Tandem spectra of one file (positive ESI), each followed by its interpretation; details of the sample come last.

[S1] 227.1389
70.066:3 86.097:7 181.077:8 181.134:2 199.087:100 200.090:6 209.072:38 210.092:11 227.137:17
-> Tentative composition C11H19N2O3+. The call may need more than this one scan. Elutes at 7.7 min.

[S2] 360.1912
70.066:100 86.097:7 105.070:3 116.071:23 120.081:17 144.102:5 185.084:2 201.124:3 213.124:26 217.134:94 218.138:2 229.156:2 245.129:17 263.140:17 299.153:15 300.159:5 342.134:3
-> Tentative formulas, best first: C19H26N3O4+, score 0.67. If right, neutral C19H25N3O4, [M+H]+. If C19H26N3O4+: fragment formulas: 263.140 C14H19N2O3+, 245.129 C14H17N2O2+, 217.134 C13H17N2O+, 213.124 C10H17N2O3+, 144.102 C7H14NO2+, 120.081 C8H10N+, 116.071 C5H10NO2+, 86.097 C5H12N+, 70.066 C4H8N+. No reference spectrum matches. Elutes at 7.7 min.

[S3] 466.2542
70.066:10[C4H8N+] 72.082:3 86.097:19[C5H12N+] 110.072:3 116.071:3 144.102:100[C7H14NO2+] 156.077:3 177.055:4[C10H9O3+] 257.187:11[C13H25N2O3+] 286.109:4 295.168:2
-> C23H36N3O7+; most likely C23H35N3O7 as [M+H]+. No structure assigned. Estimated probability 0.88. Elutes at 7.7 min.

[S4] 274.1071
70.066:18[C4H8N+] 81.034:54[C5H5O+] 84.045:13[C4H6NO+] 86.097:25 97.029:6[C5H5O2+] 113.061:9[C6H9O2+] 126.056:9[C6H8NO2+] 126.092:10[C7H12NO+] 127.095:7 130.066:9[C9H8N+] 158.061:8[C10H8NO+] 158.118:47 159.092:9 182.118:6 186.092:7[C12H12NO+] 188.071:12[C11H10NO2+] 201.109:7 213.103:6 214.088:19[C13H12NO2+] 228.102:27[C14H14NO2+] 228.124:13 229.099:7 230.082:6[C13H12NO3+] 231.089:7[C13H13NO3+•] 232.098:8[C13H14NO3+] 244.097:6[C14H14NO3+] 246.077:6[C13H12NO4+] 246.113:6[C14H16NO3+] 246.169:11 256.061:7 256.097:28 256.131:8 257.093:17 257.129:31 258.114:17 274.108:100[C15H16NO4+ (precursor)]
-> C15H16NO4+; most likely C15H15NO4 as [M+H]+. No structure assigned. Estimated probability 0.79. Elutes at 7.7 min.

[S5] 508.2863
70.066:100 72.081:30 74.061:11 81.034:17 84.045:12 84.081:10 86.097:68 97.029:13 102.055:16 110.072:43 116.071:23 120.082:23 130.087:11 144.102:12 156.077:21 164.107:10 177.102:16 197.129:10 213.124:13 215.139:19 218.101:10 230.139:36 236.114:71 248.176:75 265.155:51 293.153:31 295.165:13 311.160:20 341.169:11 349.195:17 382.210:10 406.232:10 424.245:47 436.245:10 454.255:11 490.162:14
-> Small ions: 156.077 C6H10N3O2+, 130.087 C6H12NO2+, 120.082 C8H10N+, 116.071 C5H10NO2+, 110.072 C5H8N3+, 102.055 C4H8NO2+, 97.029 C5H5O2+, 86.097 C5H12N+, 84.081 C5H10N+, 84.045 C4H6NO+, 81.034 C5H5O+, 74.061 C3H8NO+, 72.081 C4H10N+, 70.066 C4H8N+. Commonly read as 120.082 (phenylalanine immonium), 110.072 (histidine immonium), 86.097 (leucine or isoleucine immonium), though other structures fit. No confident formula. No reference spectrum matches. Elutes at 7.7 min.

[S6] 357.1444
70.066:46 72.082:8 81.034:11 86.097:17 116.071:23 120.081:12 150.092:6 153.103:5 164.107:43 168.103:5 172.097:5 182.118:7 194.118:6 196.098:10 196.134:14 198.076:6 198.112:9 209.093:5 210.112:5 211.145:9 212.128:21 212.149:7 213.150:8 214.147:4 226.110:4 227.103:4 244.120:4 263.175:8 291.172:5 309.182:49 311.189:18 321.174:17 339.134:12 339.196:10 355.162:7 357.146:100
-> Small ions: 164.107 C10H14NO+, 153.103 C8H13N2O+, 150.092 C9H12NO+, 120.081 C8H10N+, 116.071 C5H10NO2+, 86.097 C5H12N+, 81.034 C5H5O+, 72.082 C4H10N+, 70.066 C4H8N+. Commonly read as 120.081 (phenylalanine immonium), 86.097 (leucine or isoleucine immonium), 70.066 (proline immonium), though other structures fit. No confident formula. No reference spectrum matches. Elutes at 7.7 min.

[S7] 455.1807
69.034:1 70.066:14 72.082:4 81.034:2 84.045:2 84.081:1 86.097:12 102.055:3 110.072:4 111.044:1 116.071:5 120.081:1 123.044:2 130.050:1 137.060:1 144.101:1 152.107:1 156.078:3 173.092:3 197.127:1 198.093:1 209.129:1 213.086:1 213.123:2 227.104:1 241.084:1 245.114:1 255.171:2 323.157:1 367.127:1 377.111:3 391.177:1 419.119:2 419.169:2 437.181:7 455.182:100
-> Small ions: 173.092 C7H13N2O3+, 130.050 C5H8NO3+, 120.081 C8H10N+, 116.071 C5H10NO2+, 111.044 C6H7O2+, 110.072 C5H8N3+, 102.055 C4H8NO2+, 86.097 C5H12N+, 84.081 C5H10N+, 84.045 C4H6NO+, 81.034 C5H5O+, 72.082 C4H10N+, 70.066 C4H8N+, 69.034 C4H5O+. Commonly read as 110.072 (histidine immonium), 86.097 (leucine or isoleucine immonium), 84.045 (glutamate or glutamine fragment), though other structures fit. No confident formula. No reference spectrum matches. Elutes at 7.7 min.

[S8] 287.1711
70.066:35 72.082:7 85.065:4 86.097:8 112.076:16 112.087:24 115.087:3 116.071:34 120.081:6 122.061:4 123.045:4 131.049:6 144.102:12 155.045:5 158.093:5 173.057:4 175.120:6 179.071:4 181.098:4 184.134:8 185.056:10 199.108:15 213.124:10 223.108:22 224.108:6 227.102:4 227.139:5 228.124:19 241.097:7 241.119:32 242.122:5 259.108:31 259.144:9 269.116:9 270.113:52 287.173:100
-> Small ions: 173.057 C6H9N2O4+, 158.093 C6H12N3O2+, 144.102 C7H14NO2+, 122.061 C7H8NO+, 120.081 C8H10N+, 116.071 C5H10NO2+, 115.087 C5H11N2O+, 112.087 C5H10N3+, 112.076 C6H10NO+, 86.097 C5H12N+, 85.065 C5H9O+, 72.082 C4H10N+, 70.066 C4H8N+. Commonly read as 70.066 (proline immonium), though other structures fit. No confident formula. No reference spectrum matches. Elutes at 7.7 min.

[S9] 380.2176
70.066:16[C4H8N+] 72.082:18[C4H10N+] 81.034:7[C5H5O+] 84.045:4[C4H6NO+] 86.097:31[C5H12N+] 96.045:33[C5H6NO+] 97.065:4[C6H9O+] 107.049:4[C7H7O+] 110.072:6[C5H8N3+] 114.091:4[C6H12NO+] 116.071:4[C5H10NO2+] 120.081:34[C8H10N+] 126.092:5[C7H12NO+] 131.050:7[C9H7O+] 164.107:4[C10H14NO+] 169.098:4[C8H13N2O2+] 177.055:5[C10H9O3+] 182.081:5[C9H12NO3+] 182.155:27[C11H20NO+] 187.108:10[C8H15N2O3+] 193.098:4[C10H13N2O2+] 213.124:6[C10H17N2O3+] 214.126:4 219.150:20[C13H19N2O+] 221.129:71[C12H17N2O2+] 232.098:13[C13H14NO3+] 235.107:6 249.123:6 267.134:9 277.192:35[C16H25N2O2+] 283.127:6 339.086:10 349.132:8 357.098:7 362.169:9 380.220:100[C19H30N3O5+ (precursor)]
-> C19H30N3O5+; most likely C19H29N3O5 as [M+H]+. No structure assigned. Estimated probability 0.82. Elutes at 7.7 min.

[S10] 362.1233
70.066:42[C4H8N+] 71.069:5 72.082:6[C4H10N+] 81.034:5[C5H5O+] 84.045:3[C4H6NO+] 86.097:11[C5H12N+] 97.029:3[C5H5O2+] 110.072:5 116.071:8[C5H10NO2+] 120.081:12[C8H10N+] 133.065:3[C9H9O+] 144.102:3[C7H14NO2+] 161.061:6[C10H9O2+] 177.103:5 208.097:9[C11H14NO3+] 214.128:3 217.135:19 218.138:8 219.114:7 219.141:9 231.075:13[C9H13NO6+•] 231.114:3 245.129:5 249.085:63 265.116:2 265.152:4 272.093:3[C15H14NO4+] 299.093:4[C17H15O5+] 301.161:2 302.104:3[C16H16NO5+] 317.152:4 327.097:2 327.135:6 344.115:7[C18H18NO6+] 344.154:10 362.123:100[C18H20NO7+ (precursor)]
-> Tentative composition C18H20NO7+. Estimated probability 0.56. Elutes at 7.7 min.

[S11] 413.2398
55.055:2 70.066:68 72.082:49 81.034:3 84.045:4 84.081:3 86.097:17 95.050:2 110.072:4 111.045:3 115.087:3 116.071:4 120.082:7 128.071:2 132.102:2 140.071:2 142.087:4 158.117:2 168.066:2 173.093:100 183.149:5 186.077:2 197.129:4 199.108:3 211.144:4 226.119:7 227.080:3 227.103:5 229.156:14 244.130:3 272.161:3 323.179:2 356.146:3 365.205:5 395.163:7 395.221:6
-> Small ions: 173.093 C7H13N2O3+, 120.082 C8H10N+, 86.097 C5H12N+, 72.082 C4H10N+, 70.066 C4H8N+. Commonly read as 86.097 (leucine or isoleucine immonium), 70.066 (proline immonium), though other structures fit. Tentative formulas, best first: C19H33N4O6+, score 0.10. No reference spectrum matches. Elutes at 7.7 min.

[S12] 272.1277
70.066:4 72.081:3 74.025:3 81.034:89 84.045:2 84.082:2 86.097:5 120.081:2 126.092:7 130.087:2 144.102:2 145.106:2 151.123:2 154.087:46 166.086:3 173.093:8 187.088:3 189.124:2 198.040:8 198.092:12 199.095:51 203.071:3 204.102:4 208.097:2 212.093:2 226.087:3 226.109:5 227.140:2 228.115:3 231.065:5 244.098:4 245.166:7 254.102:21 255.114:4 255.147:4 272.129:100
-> Small ions: 154.087 C8H12NO2+, 126.092 C7H12NO+, 86.097 C5H12N+, 81.034 C5H5O+. No confident formula. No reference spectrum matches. Elutes at 7.7 min.

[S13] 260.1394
65.021:3 70.066:7[C4H8N+] 81.034:4[C5H5O+] 84.045:2 86.061:4[C4H8NO+] 86.097:10[C5H12N+] 103.055:30[C8H7+] 107.050:31[C7H7O+] 109.029:3 112.040:100[C5H6NO2+] 113.043:2 120.081:43[C8H10N+] 121.065:3 131.049:96[C9H7O+] 132.053:3 132.102:2 136.076:5[C8H10NO+] 146.097:2 147.077:2 149.060:22[C9H9O2+] 158.118:2 165.091:5[C10H13O2+] 174.093:4 191.118:10[C11H15N2O+] 197.129:2 214.087:7[C13H12NO2+] 214.108:3 214.145:3 214.181:2 219.113:39[C12H15N2O2+] 232.097:4 242.079:4 242.121:3
-> Tentative composition C14H18N3O2+. Estimated probability 0.82. Elutes at 7.7 min.

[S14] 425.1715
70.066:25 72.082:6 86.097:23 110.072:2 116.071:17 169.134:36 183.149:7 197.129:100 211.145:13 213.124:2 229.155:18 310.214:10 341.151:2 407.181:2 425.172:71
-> Small ions: 169.134 C9H17N2O+, 116.071 C5H10NO2+, 86.097 C5H12N+, 72.082 C4H10N+, 70.066 C4H8N+. Commonly read as 86.097 (leucine or isoleucine immonium), 70.066 (proline immonium), though other structures fit. Tentative formulas, best first: C19H26N6NaO2S+, score 0.17. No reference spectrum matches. Elutes at 7.7 min.

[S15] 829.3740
70.066:100[C4H8N+] 72.082:4[C4H10N+] 84.045:5[C4H6NO+] 85.029:4 86.097:7[C5H12N+] 102.056:4 110.072:10[C5H8N3+] 115.087:26[C5H11N2O+] 116.071:4[C5H10NO2+] 120.081:23[C8H10N+] 147.077:11[C5H11N2O3+] 148.060:4[C5H10NO4+] 198.125:7[C9H16N3O2+] 199.108:8[C9H15N2O3+] 209.093:4[C10H13N2O3+] 217.134:4 226.119:55[C10H16N3O3+] 227.103:24[C10H15N2O4+] 244.130:50[C10H18N3O4+] 245.112:32 248.124:6 252.136:4[C12H18N3O3+] 262.155:7 310.141:5[C14H20N3O5+] 327.167:3 328.151:5[C14H22N3O6+] 355.163:3 361.199:13 373.186:3 389.194:11 453.202:4 456.212:7[C19H30N5O8+] 457.197:4[C20H25N8O5+] 470.227:3 474.223:7 603.325:7
-> Tentative composition C38H53N8O13+. Estimated probability 0.56. Elutes at 7.7 min.

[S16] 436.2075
70.066:78[C4H8N+] 72.082:9[C4H10N+] 81.034:6[C5H5O+] 84.045:6[C4H6NO+] 84.082:5[C5H10N+] 86.097:20[C5H12N+] 96.045:4[C5H6NO+] 97.029:4[C5H5O2+] 100.077:4[C5H10NO+] 109.029:4[C6H5O2+] 110.072:10[C5H8N3+] 111.045:6[C6H7O2+] 116.071:34[C5H10NO2+] 120.081:7[C8H10N+] 127.039:4[C6H7O3+] 137.060:5[C8H9O2+] 146.081:21[C6H12NO3+] 156.078:8[C6H10N3O2+] 177.055:5[C10H9O3+] 178.087:30[C10H12NO2+] 180.078:4[C8H10N3O2+] 197.129:7[C10H17N2O2+] 208.074:17[C11H12O4+•] 212.141:4[C10H18N3O2+] 213.124:67[C10H17N2O3+] 256.097:4[C15H14NO3+] 274.107:5 277.155:6[C15H21N2O3+] 291.172:4[C16H23N2O3+] 293.151:37[C15H21N2O4+] 307.109:8[C18H15N2O3+] 321.148:4 323.162:7[C16H23N2O5+] 418.143:10 418.204:5 436.212:100[C21H30N3O7+ (precursor)]
-> C21H30N3O7+; most likely C21H29N3O7 as [M+H]+. No structure assigned. Estimated probability 0.83. Elutes at 7.7 min.

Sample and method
Source given for the study: cereal vinegar sediment (food)
Acquired on: Q Exactive HF-X
Preparation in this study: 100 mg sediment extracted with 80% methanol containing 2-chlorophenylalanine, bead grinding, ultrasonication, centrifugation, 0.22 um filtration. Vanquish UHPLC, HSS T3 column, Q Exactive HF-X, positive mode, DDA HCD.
Material: cereal vinegar sediment
Extract: 80% methanol
Method: positive mode, HSS T3, Q Exactive HF-X
Project: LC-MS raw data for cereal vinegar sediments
